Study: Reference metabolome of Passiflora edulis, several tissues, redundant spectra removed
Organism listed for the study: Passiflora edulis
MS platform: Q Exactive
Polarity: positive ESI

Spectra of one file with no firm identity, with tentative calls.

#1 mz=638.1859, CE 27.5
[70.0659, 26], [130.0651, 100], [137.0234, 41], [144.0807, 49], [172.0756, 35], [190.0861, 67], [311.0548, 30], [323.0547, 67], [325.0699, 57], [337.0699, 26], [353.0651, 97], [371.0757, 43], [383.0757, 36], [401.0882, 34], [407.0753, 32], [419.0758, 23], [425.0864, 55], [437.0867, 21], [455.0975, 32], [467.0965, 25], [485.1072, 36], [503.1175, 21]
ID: Low-mass fragments fit 172.0756 C11H10NO+, 144.0807 C10H10N+, 130.0651 C9H8N+. Possible markers: 130.0651 (indole methylene). No formula scored well. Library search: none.

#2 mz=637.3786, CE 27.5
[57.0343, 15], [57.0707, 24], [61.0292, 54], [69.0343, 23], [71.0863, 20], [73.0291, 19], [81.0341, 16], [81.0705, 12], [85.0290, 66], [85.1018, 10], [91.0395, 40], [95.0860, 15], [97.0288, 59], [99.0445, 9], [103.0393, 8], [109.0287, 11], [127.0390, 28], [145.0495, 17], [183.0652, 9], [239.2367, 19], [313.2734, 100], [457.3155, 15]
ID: Best ion formula, uncertain: C31H57O13+.
Fragment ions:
- m/z 57.0343 C3H5O+
- m/z 57.0707 C4H9+
- m/z 61.0292 C2H5O2+
- m/z 69.0343 C4H5O+
- m/z 71.0863 C5H11+
- m/z 73.0291 C3H5O2+
- m/z 81.0341 C5H5O+
- m/z 81.0705 C6H9+
- m/z 85.0290 C4H5O2+
- m/z 85.1018 C6H13+
- m/z 91.0395 C3H7O3+
- m/z 95.0860 C7H11+
- m/z 97.0288 C5H5O2+
- m/z 99.0445 C5H7O2+
- m/z 103.0393 C4H7O3+
- m/z 109.0287 C6H5O2+
- m/z 127.0390 C6H7O3+
- m/z 145.0495 C6H9O4+
- m/z 183.0652 C9H11O4+
- m/z 239.2367 C16H31O+
- m/z 313.2734 C19H37O3+

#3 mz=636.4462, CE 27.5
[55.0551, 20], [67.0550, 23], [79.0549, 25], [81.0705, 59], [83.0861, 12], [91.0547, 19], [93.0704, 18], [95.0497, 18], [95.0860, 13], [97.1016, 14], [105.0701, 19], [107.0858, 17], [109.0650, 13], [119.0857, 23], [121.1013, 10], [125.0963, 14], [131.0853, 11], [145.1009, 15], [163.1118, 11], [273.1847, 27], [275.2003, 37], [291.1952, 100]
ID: Likely formula C36H58O8 ([M+NH4]+, ion C36H62NO8+).
Fragment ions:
- m/z 55.0551 C4H7+
- m/z 67.0550 C5H7+
- m/z 79.0549 C6H7+
- m/z 81.0705 C6H9+
- m/z 83.0861 C6H11+
- m/z 91.0547 C7H7+
- m/z 93.0704 C7H9+
- m/z 95.0497 C6H7O+
- m/z 95.0860 C7H11+
- m/z 97.1016 C7H13+
- m/z 105.0701 C8H9+
- m/z 107.0858 C8H11+
- m/z 109.0650 C7H9O+
- m/z 119.0857 C9H11+
- m/z 121.1013 C9H13+
- m/z 125.0963 C8H13O+
- m/z 131.0853 C10H11+
- m/z 145.1009 C11H13+
- m/z 163.1118 C11H15O+
- m/z 273.1847 C18H25O2+
- m/z 275.2003 C18H27O2+
- m/z 291.1952 C18H27O3+

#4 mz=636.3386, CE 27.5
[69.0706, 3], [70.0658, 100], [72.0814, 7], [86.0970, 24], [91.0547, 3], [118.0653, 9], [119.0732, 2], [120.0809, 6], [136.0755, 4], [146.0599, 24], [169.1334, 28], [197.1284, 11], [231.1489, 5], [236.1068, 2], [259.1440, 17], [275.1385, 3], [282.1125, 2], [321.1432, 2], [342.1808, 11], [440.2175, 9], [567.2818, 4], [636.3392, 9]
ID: Best ion formula, uncertain: C34H46N5O7+.
Fragment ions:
- m/z 70.0658 C4H8N+
- m/z 72.0814 C4H10N+
- m/z 86.0970 C5H12N+
- m/z 118.0653 C8H8N+
- m/z 120.0809 C8H10N+
- m/z 136.0755 C8H10NO+
- m/z 146.0599 C9H8NO+
- m/z 169.1334 C9H17N2O+
- m/z 197.1284 C10H17N2O2+
- m/z 231.1489 C14H19N2O+
- m/z 259.1440 C15H19N2O2+
- m/z 567.2818 C30H39N4O7+ loss of C4H7N
- m/z 636.3392 precursor

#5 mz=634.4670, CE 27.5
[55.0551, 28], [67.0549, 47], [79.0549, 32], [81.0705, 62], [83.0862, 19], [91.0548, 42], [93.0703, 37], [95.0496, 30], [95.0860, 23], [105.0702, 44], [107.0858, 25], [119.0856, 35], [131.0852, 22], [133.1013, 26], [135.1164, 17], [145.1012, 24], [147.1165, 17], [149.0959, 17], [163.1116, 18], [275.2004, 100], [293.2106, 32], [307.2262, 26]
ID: Best ion formula, uncertain: C37H64NO7+.
Fragment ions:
- m/z 55.0551 C4H7+
- m/z 67.0549 C5H7+
- m/z 79.0549 C6H7+
- m/z 81.0705 C6H9+
- m/z 83.0862 C6H11+
- m/z 91.0548 C7H7+
- m/z 93.0703 C7H9+
- m/z 95.0496 C6H7O+
- m/z 95.0860 C7H11+
- m/z 105.0702 C8H9+
- m/z 107.0858 C8H11+
- m/z 119.0856 C9H11+
- m/z 131.0852 C10H11+
- m/z 133.1013 C10H13+
- m/z 135.1164 C10H15+
- m/z 145.1012 C11H13+
- m/z 147.1165 C11H15+
- m/z 149.0959 C10H13O+
- m/z 163.1116 C11H15O+
- m/z 275.2004 C18H27O2+

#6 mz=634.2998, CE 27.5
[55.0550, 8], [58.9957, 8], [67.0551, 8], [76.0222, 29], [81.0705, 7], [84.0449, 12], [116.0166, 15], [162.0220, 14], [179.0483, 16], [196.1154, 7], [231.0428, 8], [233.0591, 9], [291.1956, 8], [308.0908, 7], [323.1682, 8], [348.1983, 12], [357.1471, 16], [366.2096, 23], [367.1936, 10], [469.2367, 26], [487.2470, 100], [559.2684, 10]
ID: Likely formula C28H47N3O11S ([M+H]+, ion C28H48N3O11S+). Class: Carboxylic acids and derivatives.
Fragment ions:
- m/z 55.0550 C4H7+
- m/z 58.9957 C2H3S+
- m/z 67.0551 C5H7+
- m/z 76.0222 C2H6NS+
- m/z 81.0705 C6H9+
- m/z 84.0449 C4H6NO+
- m/z 116.0166 C4H6NOS+
- m/z 162.0220 C5H8NO3S+
- m/z 179.0483 C5H11N2O3S+
- m/z 196.1154 C11H18NS+
- m/z 233.0591 C8H13N2O4S+
- m/z 291.1956 C18H27O3+
- m/z 308.0908 C10H18N3O6S+
- m/z 323.1682 C18H27O3S+
- m/z 366.2096 C20H32NO3S+
- m/z 367.1936 C20H31O4S+
- m/z 469.2367 C23H37N2O6S+ loss of C5H11NO5
- m/z 487.2470 C23H39N2O7S+ loss of C5H9NO4
- m/z 559.2684 C26H43N2O9S+ loss of C2H5NO2

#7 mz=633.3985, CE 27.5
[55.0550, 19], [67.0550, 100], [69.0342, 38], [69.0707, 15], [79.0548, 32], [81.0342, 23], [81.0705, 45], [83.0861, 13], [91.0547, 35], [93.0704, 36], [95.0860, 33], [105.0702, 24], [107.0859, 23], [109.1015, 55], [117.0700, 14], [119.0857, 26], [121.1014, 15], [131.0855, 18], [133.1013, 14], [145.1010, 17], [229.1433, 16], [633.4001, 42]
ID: Low-mass fragments fit 145.1010 C11H13+, 133.1013 C10H13+, 131.0855 C10H11+, 121.1014 C9H13+, 119.0857 C9H11+, 117.0700 C9H9+, 109.1015 C8H13+, 107.0859 C8H11+, 105.0702 C8H9+, 95.0860 C7H11+, 93.0704 C7H9+, 91.0547 C7H7+, 83.0861 C6H11+, 81.0705 C6H9+, 79.0548 C6H7+. Possible markers: 91.0547 (benzyl or tropylium). No formula scored well. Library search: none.

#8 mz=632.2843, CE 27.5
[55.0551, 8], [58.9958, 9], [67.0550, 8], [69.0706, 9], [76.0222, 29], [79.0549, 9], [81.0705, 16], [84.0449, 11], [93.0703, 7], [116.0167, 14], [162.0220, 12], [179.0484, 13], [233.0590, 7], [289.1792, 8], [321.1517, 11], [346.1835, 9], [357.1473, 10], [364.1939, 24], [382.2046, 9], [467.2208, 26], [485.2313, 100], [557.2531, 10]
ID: Low-mass fragments fit 93.0703 C7H9+, 84.0449 C4H6NO+, 81.0705 C6H9+, 79.0549 C6H7+. No formula scored well. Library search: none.

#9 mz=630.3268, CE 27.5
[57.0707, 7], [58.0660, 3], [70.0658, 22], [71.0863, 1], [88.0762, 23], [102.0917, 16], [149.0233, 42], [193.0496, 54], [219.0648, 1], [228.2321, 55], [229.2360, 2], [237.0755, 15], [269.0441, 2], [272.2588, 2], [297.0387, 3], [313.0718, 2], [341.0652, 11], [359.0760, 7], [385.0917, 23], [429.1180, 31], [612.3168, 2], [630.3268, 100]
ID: Low-mass fragments fit 149.0233 C8H5O3+, 102.0917 C5H12NO+, 88.0762 C4H10NO+. Possible markers: 149.0233 (phthalate). No formula scored well. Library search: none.

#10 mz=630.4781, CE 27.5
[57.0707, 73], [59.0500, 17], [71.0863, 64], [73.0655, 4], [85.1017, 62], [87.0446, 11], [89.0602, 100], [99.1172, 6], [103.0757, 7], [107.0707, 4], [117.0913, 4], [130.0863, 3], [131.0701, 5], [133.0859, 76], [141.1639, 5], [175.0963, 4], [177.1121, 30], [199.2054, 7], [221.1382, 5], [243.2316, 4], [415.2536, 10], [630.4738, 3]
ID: [M+NH4]+ of C31H64O11; a weak lead is CCCCCCCCCCCOCCOCCOCCOCCOCCOCCOCCOCCOCCOCCO or something close to it.
Ranked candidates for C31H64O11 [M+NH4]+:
- 59% CCCCCCCCCCCOCCOCCOCCOCCOCCOCCOCCOCCOCCOCCO
- 41% other
Fragment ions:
- m/z 57.0707 C4H9+
- m/z 59.0500 C3H7O+
- m/z 71.0863 C5H11+
- m/z 85.1017 C6H13+
- m/z 87.0446 C4H7O2+
- m/z 89.0602 C4H9O2+
- m/z 99.1172 C7H15+
- m/z 103.0757 C5H11O2+
- m/z 107.0707 C4H11O3+
- m/z 131.0701 C6H11O3+
- m/z 133.0859 C6H13O3+
- m/z 141.1639 C10H21+
- m/z 175.0963 C8H15O4+
- m/z 177.1121 C8H17O4+
- m/z 199.2054 C13H27O+
- m/z 221.1382 C10H21O5+
- m/z 243.2316 C15H31O2+
- m/z 415.2536 C18H39O10+
- m/z 630.4738 precursor

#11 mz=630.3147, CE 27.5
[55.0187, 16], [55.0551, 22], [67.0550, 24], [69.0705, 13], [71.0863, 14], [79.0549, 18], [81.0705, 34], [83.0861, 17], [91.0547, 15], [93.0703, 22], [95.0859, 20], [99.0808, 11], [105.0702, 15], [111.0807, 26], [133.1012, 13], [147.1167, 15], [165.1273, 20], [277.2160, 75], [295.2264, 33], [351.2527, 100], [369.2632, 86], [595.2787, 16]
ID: Precursor loses H2O + NH3 to 595.2787. Low-mass fragments fit 165.1273 C11H17O+, 147.1167 C11H15+, 133.1012 C10H13+, 111.0807 C7H11O+, 105.0702 C8H9+, 99.0808 C6H11O+, 95.0859 C7H11+, 93.0703 C7H9+, 91.0547 C7H7+, 83.0861 C6H11+, 81.0705 C6H9+, 79.0549 C6H7+. Formula candidates: C34H45N3NaO7+, score 0.08. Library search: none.

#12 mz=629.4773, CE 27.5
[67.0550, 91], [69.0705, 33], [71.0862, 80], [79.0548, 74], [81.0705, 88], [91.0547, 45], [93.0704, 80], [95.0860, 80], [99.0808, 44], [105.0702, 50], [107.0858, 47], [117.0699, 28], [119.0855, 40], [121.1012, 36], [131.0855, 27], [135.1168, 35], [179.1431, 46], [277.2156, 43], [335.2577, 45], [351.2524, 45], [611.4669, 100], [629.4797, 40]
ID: Best ion formula, uncertain: C39H65O6+.
Fragment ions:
- m/z 67.0550 C5H7+
- m/z 69.0705 C5H9+
- m/z 71.0862 C5H11+
- m/z 79.0548 C6H7+
- m/z 81.0705 C6H9+
- m/z 91.0547 C7H7+
- m/z 93.0704 C7H9+
- m/z 95.0860 C7H11+
- m/z 99.0808 C6H11O+
- m/z 105.0702 C8H9+
- m/z 107.0858 C8H11+
- m/z 117.0699 C9H9+
- m/z 119.0855 C9H11+
- m/z 121.1012 C9H13+
- m/z 131.0855 C10H11+
- m/z 135.1168 C10H15+
- m/z 179.1431 C12H19O+
- m/z 611.4669 C39H63O5+ loss of H2O
- m/z 629.4797 precursor

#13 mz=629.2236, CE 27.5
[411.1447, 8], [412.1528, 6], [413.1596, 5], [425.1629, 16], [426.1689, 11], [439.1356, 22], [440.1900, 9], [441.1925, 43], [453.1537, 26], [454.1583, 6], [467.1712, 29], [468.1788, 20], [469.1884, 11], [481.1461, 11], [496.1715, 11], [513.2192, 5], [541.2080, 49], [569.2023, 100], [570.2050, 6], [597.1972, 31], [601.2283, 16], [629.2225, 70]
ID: Best ion formula, uncertain: C33H33N4O9+.
Fragment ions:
- m/z 411.1447 C23H23O7+
- m/z 413.1596 C23H25O7+
- m/z 453.1537 C23H23N3O7+•
- m/z 469.1884 C27H25N4O4+ loss of C6H8O5
- m/z 496.1715 C25H26N3O8+ loss of C8H7NO
- m/z 541.2080 C30H29N4O6+ loss of C3H4O3
- m/z 629.2225 precursor

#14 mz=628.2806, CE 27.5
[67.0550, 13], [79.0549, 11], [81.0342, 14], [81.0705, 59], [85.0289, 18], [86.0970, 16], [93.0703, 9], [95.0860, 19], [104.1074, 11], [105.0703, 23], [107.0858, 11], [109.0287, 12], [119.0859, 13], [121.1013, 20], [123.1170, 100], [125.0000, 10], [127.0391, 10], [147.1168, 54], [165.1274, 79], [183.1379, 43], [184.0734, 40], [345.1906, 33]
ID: Low-mass fragments fit 165.1274 C11H17O+, 147.1168 C11H15+, 127.0391 C6H7O3+, 123.1170 C9H15+, 121.1013 C9H13+, 119.0859 C9H11+, 109.0287 C6H5O2+, 107.0858 C8H11+, 105.0703 C8H9+, 104.1074 C5H14NO+, 95.0860 C7H11+, 93.0703 C7H9+, 86.0970 C5H12N+, 85.0289 C4H5O2+, 81.0705 C6H9+. No formula scored well. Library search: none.

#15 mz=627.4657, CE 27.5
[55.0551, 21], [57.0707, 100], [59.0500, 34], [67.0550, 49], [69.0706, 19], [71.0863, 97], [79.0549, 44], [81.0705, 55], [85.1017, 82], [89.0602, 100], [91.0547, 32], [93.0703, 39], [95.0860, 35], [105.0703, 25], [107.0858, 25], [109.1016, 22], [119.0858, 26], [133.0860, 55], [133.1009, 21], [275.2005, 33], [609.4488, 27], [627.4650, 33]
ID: Low-mass fragments fit 133.0860 C6H13O3+, 119.0858 C9H11+, 109.1016 C8H13+, 107.0858 C8H11+, 105.0703 C8H9+, 95.0860 C7H11+, 93.0703 C7H9+, 91.0547 C7H7+, 89.0602 C4H9O2+, 85.1017 C6H13+, 81.0705 C6H9+. Possible markers: 133.0860 (polyethylene glycol unit), 91.0547 (benzyl or tropylium), 89.0602 (polyethylene glycol unit). No formula scored well. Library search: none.

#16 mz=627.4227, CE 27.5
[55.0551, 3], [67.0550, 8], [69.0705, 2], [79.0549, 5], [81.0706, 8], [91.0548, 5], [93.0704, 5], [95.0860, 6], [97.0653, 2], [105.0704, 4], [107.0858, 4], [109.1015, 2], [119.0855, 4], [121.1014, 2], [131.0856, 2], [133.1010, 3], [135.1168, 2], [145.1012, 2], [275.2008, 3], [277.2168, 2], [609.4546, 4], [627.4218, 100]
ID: Likely formula C36H60O7 ([M+Na]+, ion C36H60NaO7+).
Fragment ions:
- m/z 55.0551 C4H7+
- m/z 67.0550 C5H7+
- m/z 69.0705 C5H9+
- m/z 79.0549 C6H7+
- m/z 81.0706 C6H9+
- m/z 91.0548 C7H7+
- m/z 93.0704 C7H9+
- m/z 95.0860 C7H11+
- m/z 97.0653 C6H9O+
- m/z 105.0704 C8H9+
- m/z 107.0858 C8H11+
- m/z 109.1015 C8H13+
- m/z 119.0855 C9H11+
- m/z 121.1014 C9H13+
- m/z 131.0856 C10H11+
- m/z 133.1010 C10H13+
- m/z 135.1168 C10H15+
- m/z 145.1012 C11H13+
- m/z 275.2008 C18H27O2+
- m/z 277.2168 C18H29O2+
- m/z 627.4218 precursor

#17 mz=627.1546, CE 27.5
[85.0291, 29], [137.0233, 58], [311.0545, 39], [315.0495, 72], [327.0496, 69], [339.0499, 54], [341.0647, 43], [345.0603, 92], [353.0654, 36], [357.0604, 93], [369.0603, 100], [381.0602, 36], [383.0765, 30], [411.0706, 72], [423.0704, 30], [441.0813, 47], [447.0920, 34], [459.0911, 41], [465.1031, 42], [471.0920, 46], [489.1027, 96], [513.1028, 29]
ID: [M+H]+ of C27H30O17; a weak lead is O=c1cc(-c2cc(O)c(O)c(O)c2)oc2c(C3OC(CO)C(O)C(O)C3O)c(O)c(C3OC(CO)C(O)C(O)C3O)c(O)c12 or something close to it.
Fragment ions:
- m/z 85.0291 C4H5O2+
- m/z 137.0233 C7H5O3+
- m/z 339.0499 C18H11O7+
- m/z 345.0603 C17H13O8+
- m/z 353.0654 C19H13O7+
- m/z 357.0604 C18H13O8+
- m/z 369.0603 C19H13O8+
- m/z 383.0765 C20H15O8+
- m/z 447.0920 C21H19O11+ loss of C6H12O6
- m/z 465.1031 C21H21O12+ loss of C6H10O5
- m/z 489.1027 C23H21O12+ loss of C4H10O5
- m/z 513.1028 C25H21O12+ loss of C2H10O5

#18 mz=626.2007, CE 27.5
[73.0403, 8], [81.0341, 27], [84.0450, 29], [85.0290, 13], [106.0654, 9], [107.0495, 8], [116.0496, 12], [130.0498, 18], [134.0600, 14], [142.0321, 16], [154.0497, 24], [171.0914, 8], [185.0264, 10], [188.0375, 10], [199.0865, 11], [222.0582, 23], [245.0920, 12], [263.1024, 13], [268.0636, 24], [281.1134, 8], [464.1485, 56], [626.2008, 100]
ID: Precursor loses C6H10O5 to 464.1485. Low-mass fragments fit 154.0497 C7H8NO3+, 134.0600 C8H8NO+, 130.0498 C5H8NO3+, 116.0496 C8H6N+, 107.0495 C7H7O+, 106.0654 C7H8N+, 85.0290 C4H5O2+, 84.0450 C4H6NO+, 81.0341 C5H5O+. Possible markers: 84.0450 (glutamate or glutamine fragment). No formula scored well. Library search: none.

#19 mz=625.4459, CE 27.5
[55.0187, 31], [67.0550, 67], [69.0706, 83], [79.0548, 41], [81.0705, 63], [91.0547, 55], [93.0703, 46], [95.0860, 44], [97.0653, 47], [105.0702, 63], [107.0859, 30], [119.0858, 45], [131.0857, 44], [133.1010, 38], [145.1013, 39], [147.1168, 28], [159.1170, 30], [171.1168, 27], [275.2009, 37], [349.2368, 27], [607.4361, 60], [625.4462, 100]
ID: Best ion formula, uncertain: C39H61O6+.
Fragment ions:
- m/z 55.0187 C3H3O+
- m/z 67.0550 C5H7+
- m/z 69.0706 C5H9+
- m/z 79.0548 C6H7+
- m/z 81.0705 C6H9+
- m/z 91.0547 C7H7+
- m/z 93.0703 C7H9+
- m/z 95.0860 C7H11+
- m/z 97.0653 C6H9O+
- m/z 105.0702 C8H9+
- m/z 107.0859 C8H11+
- m/z 119.0858 C9H11+
- m/z 131.0857 C10H11+
- m/z 133.1010 C10H13+
- m/z 145.1013 C11H13+
- m/z 147.1168 C11H15+
- m/z 159.1170 C12H15+
- m/z 171.1168 C13H15+
- m/z 275.2009 C18H27O2+
- m/z 607.4361 C39H59O5+ loss of H2O
- m/z 625.4462 precursor

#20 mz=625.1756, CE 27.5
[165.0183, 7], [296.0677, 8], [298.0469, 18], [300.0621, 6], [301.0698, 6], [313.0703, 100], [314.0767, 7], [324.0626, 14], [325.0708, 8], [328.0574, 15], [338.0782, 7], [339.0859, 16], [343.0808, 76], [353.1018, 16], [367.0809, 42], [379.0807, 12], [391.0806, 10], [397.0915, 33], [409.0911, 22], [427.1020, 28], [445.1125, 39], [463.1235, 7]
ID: Ion formula C28H33O16+; adduct and structure open.

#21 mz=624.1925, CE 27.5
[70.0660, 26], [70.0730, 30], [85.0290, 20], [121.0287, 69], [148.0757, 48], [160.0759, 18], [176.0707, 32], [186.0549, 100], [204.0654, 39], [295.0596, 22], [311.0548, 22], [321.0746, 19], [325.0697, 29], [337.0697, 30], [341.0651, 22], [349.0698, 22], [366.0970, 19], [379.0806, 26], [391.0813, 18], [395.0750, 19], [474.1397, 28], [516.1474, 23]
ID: Best ion formula, uncertain: C28H34NO15+.
Fragment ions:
- m/z 85.0290 C4H5O2+
- m/z 121.0287 C7H5O2+
- m/z 160.0759 C10H10NO+
- m/z 176.0707 C10H10NO2+
- m/z 186.0549 C11H8NO2+
- m/z 204.0654 C11H10NO3+
- m/z 311.0548 C17H11O6+
- m/z 366.0970 C20H16NO6+
- m/z 474.1397 C23H24NO10+ loss of C5H10O5
- m/z 516.1474 C22H28O14+•

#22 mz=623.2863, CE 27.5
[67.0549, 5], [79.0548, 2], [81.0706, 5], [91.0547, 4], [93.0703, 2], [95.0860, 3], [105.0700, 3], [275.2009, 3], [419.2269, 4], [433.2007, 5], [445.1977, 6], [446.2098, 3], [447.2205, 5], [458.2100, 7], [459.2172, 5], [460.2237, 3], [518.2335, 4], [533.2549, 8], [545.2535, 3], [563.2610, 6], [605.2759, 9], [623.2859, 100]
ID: Best ion formula, uncertain: C36H39N4O6+.
Fragment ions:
- m/z 67.0549 C5H7+
- m/z 79.0548 C6H7+
- m/z 81.0706 C6H9+
- m/z 91.0547 C7H7+
- m/z 93.0703 C7H9+
- m/z 95.0860 C7H11+
- m/z 105.0700 C8H9+
- m/z 275.2009 C18H27O2+
- m/z 447.2205 C31H29NO2+•
- m/z 459.2172 C29H31O5+ loss of C7H8N4O
- m/z 460.2237 C27H30N3O4+ loss of C9H9NO2
- m/z 518.2335 C34H32NO4+ loss of C2H7N3O2
- m/z 533.2549 C33H33N4O3+ loss of C3H6O3
- m/z 545.2535 C31H35N3O6+•
- m/z 605.2759 C36H37N4O5+ loss of H2O
- m/z 623.2859 precursor
